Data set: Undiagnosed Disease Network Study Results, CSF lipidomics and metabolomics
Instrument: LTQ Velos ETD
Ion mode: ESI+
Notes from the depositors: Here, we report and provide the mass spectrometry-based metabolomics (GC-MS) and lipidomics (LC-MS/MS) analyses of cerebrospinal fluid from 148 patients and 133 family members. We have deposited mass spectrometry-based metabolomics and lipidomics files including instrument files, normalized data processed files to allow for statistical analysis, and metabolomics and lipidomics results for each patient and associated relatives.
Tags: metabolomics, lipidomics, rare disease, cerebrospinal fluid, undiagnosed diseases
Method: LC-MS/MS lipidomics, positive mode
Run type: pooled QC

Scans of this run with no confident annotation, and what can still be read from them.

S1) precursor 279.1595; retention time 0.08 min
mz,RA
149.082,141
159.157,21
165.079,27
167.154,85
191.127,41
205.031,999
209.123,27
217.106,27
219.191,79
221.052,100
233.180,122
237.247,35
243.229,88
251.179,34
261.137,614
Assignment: Ion formula C16H23O4+; adduct and structure open. This scan alone may not settle the call. Much of the strong signal is not assigned to this ion.

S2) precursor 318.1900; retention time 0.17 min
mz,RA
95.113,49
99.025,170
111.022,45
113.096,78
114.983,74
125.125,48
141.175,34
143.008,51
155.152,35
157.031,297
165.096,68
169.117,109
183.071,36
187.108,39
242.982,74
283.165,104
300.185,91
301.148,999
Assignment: Ion formula C15H28NO6+; adduct and structure open. This scan alone may not settle the call. Much of the strong signal is not assigned to this ion.

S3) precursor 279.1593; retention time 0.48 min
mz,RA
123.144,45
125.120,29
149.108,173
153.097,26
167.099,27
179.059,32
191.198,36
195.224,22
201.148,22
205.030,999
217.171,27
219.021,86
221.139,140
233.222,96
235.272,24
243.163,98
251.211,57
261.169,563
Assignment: Ion formula C16H23O4+; adduct and structure open. This scan alone may not settle the call. Much of the strong signal is not assigned to this ion.

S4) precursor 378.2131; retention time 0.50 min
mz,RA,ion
97.065,999,C6H9O+
99.044,849,C5H7O2+
101.060,308,C5H9O2+
113.060,425,C6H9O2+
115.075,388,C6H11O2+
123.080,537,C8H11O+
128.953,364,
136.851,267,
266.257,331,
360.118,494,
Assignment: Best ion formula, uncertain: C17H32NO8+. This scan alone may not settle the call. Confidence 0.64.

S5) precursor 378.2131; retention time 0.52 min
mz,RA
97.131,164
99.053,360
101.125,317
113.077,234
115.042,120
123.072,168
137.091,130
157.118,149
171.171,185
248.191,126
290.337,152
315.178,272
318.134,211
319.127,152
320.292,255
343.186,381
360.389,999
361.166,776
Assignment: Best ion formula, uncertain: C17H32NO8+. This scan alone may not settle the call. Much of the strong signal is not assigned to this ion.

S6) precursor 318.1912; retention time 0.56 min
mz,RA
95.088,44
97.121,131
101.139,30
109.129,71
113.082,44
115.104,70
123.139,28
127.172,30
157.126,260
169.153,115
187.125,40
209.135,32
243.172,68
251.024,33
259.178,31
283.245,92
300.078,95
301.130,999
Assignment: Ion formula C15H28NO6+; adduct and structure open. This scan alone may not settle the call. Much of the strong signal is not assigned to this ion.

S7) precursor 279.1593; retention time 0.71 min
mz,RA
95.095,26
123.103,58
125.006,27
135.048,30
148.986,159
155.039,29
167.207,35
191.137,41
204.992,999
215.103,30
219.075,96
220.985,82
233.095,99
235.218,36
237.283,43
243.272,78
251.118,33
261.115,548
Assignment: Ion formula C16H23O4+; adduct and structure open. This scan alone may not settle the call. Much of the strong signal is not assigned to this ion.

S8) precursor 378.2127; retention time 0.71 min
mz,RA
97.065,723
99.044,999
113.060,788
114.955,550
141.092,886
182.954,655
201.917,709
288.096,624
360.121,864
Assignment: Best ion formula, uncertain: C17H32NO8+.

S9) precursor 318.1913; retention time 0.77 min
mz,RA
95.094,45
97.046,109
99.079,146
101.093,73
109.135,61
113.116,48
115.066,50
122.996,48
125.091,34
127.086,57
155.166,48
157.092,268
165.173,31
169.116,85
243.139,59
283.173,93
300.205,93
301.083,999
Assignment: Ion formula C15H28NO6+; adduct and structure open. This scan alone may not settle the call. Much of the strong signal is not assigned to this ion.

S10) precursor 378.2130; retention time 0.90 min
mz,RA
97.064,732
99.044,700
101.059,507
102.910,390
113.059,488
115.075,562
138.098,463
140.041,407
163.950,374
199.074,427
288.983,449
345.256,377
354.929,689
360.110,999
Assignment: Best ion formula, uncertain: C17H32NO8+. This spectrum alone may not be enough to confirm it.

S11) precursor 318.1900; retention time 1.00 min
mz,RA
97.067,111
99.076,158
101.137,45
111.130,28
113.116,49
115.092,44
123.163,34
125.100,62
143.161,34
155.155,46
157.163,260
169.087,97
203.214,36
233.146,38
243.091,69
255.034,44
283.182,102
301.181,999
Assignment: Ion formula C15H28NO6+; adduct and structure open. This scan alone may not settle the call. Much of the strong signal is not assigned to this ion.

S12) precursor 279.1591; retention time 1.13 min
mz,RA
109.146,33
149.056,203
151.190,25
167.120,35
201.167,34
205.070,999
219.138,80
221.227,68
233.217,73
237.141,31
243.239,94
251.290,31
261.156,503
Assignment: Ion formula C16H23O4+; adduct and structure open. This scan alone may not settle the call. Much of the strong signal is not assigned to this ion.

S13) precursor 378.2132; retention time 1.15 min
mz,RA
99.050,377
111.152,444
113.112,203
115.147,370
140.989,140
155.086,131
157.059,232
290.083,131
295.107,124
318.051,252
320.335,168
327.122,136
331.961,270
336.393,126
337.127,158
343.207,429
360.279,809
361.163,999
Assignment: Best ion formula, uncertain: C17H32NO8+. This scan alone may not settle the call. Much of the strong signal is not assigned to this ion.

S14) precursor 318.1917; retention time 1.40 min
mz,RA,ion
95.086,60,C7H11+
97.065,454,C6H9O+
99.044,999,C5H7O2+
101.060,153,C5H9O2+
109.065,48,C7H9O+
111.045,53,C6H7O2+
112.133,31,
113.059,73,C6H9O2+
115.075,388,C6H11O2+
123.080,47,C8H11O+
141.091,39,
145.050,68,C6H9O4+
157.086,439,C8H13O3+
165.089,51,
168.849,33,
195.097,34,
228.835,32,
255.121,40,
Assignment: C15H28NO6+; most likely C15H24O6 as [M+NH4]+. No structure assigned. Confidence 0.87.
Ranked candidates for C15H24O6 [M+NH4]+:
  CC=COC1C(C2COC(C)(C)O2)OC2OC(C)(C)OC21: 0.11
  not listed: 0.89

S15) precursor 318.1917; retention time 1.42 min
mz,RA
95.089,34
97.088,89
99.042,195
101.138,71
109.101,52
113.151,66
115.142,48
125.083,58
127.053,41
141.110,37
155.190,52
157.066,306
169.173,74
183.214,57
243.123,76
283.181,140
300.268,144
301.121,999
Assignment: Ion formula C15H28NO6+; adduct and structure open. This scan alone may not settle the call. Much of the strong signal is not assigned to this ion.
